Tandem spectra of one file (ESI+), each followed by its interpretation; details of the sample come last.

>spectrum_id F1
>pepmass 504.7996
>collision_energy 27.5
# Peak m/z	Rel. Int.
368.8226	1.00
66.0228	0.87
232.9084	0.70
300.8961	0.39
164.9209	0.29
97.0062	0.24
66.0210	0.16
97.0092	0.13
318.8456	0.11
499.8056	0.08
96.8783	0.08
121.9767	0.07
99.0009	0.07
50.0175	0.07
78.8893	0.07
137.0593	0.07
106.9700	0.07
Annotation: Likely inorganic or metal-containing ion. Estimated probability 0.80. The spectrum may be mixed. Eluted at 33.5 min.

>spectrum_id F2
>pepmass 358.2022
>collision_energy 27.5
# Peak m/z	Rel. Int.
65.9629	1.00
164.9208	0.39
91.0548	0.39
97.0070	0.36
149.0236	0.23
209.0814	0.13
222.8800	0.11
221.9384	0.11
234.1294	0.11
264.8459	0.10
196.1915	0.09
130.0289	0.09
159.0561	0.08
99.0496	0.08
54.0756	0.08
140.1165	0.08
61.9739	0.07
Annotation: Best ion formula, uncertain: C21H28NO4+. This scan alone may not settle the call. Some main peaks are unassigned, so the spectrum may be mixed. Eluted at 33.4 min.

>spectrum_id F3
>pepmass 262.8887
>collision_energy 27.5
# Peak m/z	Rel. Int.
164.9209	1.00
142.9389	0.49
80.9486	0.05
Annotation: Likely inorganic or metal-containing ion. Estimated probability 0.80. Eluted at 33.3 min.

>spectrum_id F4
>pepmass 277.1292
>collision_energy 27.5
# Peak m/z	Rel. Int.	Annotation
157.0499	1.00	C7H9O4+
97.0060	0.09
133.0498	0.08	C5H9O4+
133.9633	0.05
161.1916	0.05
216.1799	0.05
164.9212	0.04
165.9897	0.04
217.1070	0.04	C10H17O5+
82.9336	0.04
158.1148	0.04
Annotation: [M+H]+ of C12H20O7, probably Triethyl citrate, CCOC(=O)CC(O)(CC(=O)OCC)C(=O)OCC. Class: Carboxylic acids and derivatives. Estimated probability 0.83. Eluted at 33.4 min.
Ranked candidates for C12H20O7 [M+H]+: 0.83 Triethyl citrate, CCOC(=O)CC(O)(CC(=O)OCC)C(=O)OCC; 0.17 not listed

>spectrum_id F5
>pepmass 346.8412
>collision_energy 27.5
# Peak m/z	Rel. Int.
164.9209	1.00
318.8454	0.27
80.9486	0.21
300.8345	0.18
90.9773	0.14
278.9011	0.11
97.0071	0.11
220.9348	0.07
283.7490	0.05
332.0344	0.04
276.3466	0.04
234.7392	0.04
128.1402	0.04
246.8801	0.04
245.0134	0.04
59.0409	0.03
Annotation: Likely inorganic or metal-containing ion. Estimated probability 0.80. Eluted at 33.5 min.

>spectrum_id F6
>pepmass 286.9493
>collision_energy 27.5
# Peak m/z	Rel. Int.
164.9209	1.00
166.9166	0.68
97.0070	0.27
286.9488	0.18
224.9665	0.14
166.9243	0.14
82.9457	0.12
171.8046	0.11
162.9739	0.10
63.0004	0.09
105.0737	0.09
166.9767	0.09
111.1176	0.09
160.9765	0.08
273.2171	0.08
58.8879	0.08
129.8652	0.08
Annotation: Likely inorganic or metal-containing ion. Estimated probability 0.80. The spectrum may be mixed. Eluted at 33.4 min.

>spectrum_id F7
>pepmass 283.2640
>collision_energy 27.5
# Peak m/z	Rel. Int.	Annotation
283.2638	1.00	C18H35O2+ precursor
65.9380	0.97
95.0862	0.50	C7H11+
81.0706	0.36	C6H9+
83.0862	0.31	C6H11+
89.0604	0.29
97.1017	0.25	C7H13+
69.0707	0.24	C5H9+
109.1016	0.23	C8H13+
57.0707	0.20	C4H9+
97.0086	0.18
135.1173	0.16	C10H15+
97.0056	0.15
71.0499	0.14	C4H7O+
123.1171	0.13	C9H15+
67.0550	0.13	C5H7+
107.0862	0.13	C8H11+
149.1328	0.12	C11H17+
133.0860	0.12
164.9207	0.11
121.1017	0.11	C9H13+
247.2419	0.11	C18H31+
113.0966	0.10	C7H13O+
139.1124	0.10	C9H15O+
111.1173	0.09	C8H15+
260.1905	0.08
165.1643	0.08	C12H21+
85.1019	0.08	C6H13+
264.2001	0.08
195.9772	0.08
89.1022	0.07
53.9847	0.07
57.9212	0.07
56.9766	0.06
Annotation: C18H35O2+; most likely C18H34O2 as [M+H]+. No structure assigned. Estimated probability 0.90. Eluted at 33.3 min.

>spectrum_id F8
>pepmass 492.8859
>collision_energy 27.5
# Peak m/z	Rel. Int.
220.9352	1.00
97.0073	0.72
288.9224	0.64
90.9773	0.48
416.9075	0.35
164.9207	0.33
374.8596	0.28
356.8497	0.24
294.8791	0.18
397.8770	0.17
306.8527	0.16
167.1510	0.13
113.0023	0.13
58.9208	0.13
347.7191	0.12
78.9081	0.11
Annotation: Likely inorganic or metal-containing ion. Estimated probability 0.80. Eluted at 33.5 min.

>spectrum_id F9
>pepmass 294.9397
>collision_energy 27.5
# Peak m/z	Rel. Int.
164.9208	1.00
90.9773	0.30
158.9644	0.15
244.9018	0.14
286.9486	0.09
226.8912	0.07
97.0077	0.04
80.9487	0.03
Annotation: Likely inorganic or metal-containing ion. This scan alone may not settle the call. Estimated probability 0.78. The spectrum may be mixed. Eluted at 33.5 min.

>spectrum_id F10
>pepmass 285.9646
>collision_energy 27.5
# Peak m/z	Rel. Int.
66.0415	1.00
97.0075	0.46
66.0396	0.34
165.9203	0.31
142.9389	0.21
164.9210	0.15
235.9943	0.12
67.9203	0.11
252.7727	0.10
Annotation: Likely inorganic or metal-containing ion. This scan alone may not settle the call. Estimated probability 0.78. The spectrum may be mixed. Eluted at 33.4 min.

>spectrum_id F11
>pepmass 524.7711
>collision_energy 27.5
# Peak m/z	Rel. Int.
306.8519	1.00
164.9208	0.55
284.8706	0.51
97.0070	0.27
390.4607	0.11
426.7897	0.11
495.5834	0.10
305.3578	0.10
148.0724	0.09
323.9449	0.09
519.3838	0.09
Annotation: Likely inorganic or metal-containing ion. Estimated probability 0.80. Eluted at 33.3 min.

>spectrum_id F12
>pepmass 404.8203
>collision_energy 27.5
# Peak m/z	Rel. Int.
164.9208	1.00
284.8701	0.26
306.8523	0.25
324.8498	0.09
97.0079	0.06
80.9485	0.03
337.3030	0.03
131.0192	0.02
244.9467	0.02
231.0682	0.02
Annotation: Likely inorganic or metal-containing ion. Estimated probability 0.80. Eluted at 33.4 min.

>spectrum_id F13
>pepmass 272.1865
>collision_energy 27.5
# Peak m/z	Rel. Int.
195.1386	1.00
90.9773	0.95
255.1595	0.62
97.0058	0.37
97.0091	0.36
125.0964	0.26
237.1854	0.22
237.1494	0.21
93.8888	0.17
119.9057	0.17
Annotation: Losses from the precursor: NH3 to 255.1595. By mass alone: 125.0964 C8H13O+. No formula scored well. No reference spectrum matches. The spectrum may be mixed. Eluted at 33.4 min.

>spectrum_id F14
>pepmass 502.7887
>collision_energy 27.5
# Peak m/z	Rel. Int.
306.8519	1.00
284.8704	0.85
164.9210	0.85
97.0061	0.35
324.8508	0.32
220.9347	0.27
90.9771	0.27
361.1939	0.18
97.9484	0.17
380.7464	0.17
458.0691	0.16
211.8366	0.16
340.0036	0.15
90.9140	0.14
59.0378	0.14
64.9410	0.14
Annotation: Likely inorganic or metal-containing ion. Estimated probability 0.80. Eluted at 33.3 min.

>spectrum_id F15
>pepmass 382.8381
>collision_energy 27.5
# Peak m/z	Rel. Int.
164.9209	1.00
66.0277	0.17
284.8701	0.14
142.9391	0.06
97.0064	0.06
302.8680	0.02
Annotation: Likely inorganic or metal-containing ion. Estimated probability 0.80. Eluted at 33.4 min.

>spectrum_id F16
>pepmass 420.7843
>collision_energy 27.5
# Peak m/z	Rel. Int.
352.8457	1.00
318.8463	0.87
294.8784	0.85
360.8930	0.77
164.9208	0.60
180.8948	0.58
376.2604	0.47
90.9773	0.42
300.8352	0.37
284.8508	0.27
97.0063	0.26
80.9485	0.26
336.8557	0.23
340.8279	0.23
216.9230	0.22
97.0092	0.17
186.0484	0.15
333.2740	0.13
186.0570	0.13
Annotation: Likely inorganic or metal-containing ion. Estimated probability 0.80. The spectrum may be mixed. Eluted at 33.5 min.

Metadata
Sample origin: Homo sapiens
MS platform: Thermo Q Exactive Orbitrap
Preparation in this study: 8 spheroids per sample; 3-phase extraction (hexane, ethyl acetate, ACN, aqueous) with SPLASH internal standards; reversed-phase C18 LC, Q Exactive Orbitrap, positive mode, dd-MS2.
Treatment: adipogenic differentiation cocktail
Extract: ACN phase
Method: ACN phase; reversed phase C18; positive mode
Strain: TERT-hWA
Time: day 12
Material: Adipocyte spheroids
Title: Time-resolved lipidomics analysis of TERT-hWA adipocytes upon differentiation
